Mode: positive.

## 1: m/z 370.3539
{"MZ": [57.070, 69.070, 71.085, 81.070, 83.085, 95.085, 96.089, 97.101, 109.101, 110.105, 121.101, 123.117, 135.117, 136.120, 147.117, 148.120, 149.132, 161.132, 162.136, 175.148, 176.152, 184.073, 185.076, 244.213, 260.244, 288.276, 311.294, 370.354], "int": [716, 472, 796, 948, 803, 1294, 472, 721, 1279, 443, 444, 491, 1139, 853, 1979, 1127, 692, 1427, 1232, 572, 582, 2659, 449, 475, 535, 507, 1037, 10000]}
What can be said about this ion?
Small ions: 161.132 C12H17+, 149.132 C11H17+, 147.117 C11H15+, 135.117 C10H15+, 123.117 C9H15+, 121.101 C9H13+, 109.101 C8H13+, 97.101 C7H13+, 95.085 C7H11+, 83.085 C6H11+, 81.070 C6H9+, 71.085 C5H11+, 69.070 C5H9+, 57.070 C4H9+. RT 13.9 min.

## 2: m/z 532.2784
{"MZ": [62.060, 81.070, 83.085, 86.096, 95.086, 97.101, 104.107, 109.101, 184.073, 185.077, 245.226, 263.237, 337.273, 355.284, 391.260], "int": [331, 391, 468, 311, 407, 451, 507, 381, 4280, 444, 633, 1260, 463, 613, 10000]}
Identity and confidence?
Neutral losses: C2H8NO4P to 391.260. Small ions: 104.107 C5H14NO+. RT 13.9 min.

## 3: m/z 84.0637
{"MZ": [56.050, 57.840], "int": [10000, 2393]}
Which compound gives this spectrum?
Likely formula C4H6N2 ([M+H]+, ion C4H7N2+). Class: Azoles. What was isolated is the M+1 isotope of that ion. Confidence 0.92. RT 13.9 min.

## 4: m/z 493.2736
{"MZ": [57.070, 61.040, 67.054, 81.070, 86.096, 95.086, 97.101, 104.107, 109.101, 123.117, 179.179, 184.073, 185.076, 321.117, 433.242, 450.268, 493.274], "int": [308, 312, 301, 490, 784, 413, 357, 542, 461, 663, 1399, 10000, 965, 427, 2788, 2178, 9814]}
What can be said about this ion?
Neutral losses: HNCO to 450.268. Small ions: 123.117 C9H15+, 104.107 C5H14NO+, 86.096 C5H12N+. RT 13.9 min.

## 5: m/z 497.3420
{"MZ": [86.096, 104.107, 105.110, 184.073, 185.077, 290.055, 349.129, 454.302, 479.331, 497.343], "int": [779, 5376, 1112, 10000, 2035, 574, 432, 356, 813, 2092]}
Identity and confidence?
Ion formula C24H51NO7P+; adduct and structure open. Class: Glycerophospholipids. What was isolated is the M+1 isotope of that ion. Confidence 0.98. RT 13.9 min.

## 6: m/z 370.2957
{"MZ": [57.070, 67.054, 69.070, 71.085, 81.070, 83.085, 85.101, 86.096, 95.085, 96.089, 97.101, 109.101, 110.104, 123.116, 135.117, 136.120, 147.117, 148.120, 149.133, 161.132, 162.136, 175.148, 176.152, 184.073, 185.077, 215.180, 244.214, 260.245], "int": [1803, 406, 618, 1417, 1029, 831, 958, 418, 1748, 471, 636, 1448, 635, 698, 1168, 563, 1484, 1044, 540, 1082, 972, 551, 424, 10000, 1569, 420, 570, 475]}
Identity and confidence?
Small ions: 161.132 C12H17+, 149.133 C11H17+, 147.117 C11H15+, 135.117 C10H15+, 123.116 C9H15+, 109.101 C8H13+, 97.101 C7H13+, 95.085 C7H11+, 85.101 C6H13+, 83.085 C6H11+, 81.070 C6H9+, 71.085 C5H11+, 69.070 C5H9+, 57.070 C4H9+. RT 13.9 min.

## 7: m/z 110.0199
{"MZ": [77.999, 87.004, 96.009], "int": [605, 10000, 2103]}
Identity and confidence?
Reads as magnesium adduct ion (MgC2H4N3O+). Confidence 0.92. RT 14.0 min.

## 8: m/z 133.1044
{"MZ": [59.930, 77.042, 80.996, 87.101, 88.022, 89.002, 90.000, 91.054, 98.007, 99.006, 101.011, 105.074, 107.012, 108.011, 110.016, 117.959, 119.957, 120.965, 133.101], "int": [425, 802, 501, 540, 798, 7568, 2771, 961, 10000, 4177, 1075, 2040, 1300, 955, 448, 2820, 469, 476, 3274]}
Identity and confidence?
Ion formula probably C7H17S+. The call may need more than this one scan. Much of the strong signal is not assigned to this ion. RT 14.0 min.

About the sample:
Organism: Homo sapiens
Material: serum (reference material SRM 971)
Method: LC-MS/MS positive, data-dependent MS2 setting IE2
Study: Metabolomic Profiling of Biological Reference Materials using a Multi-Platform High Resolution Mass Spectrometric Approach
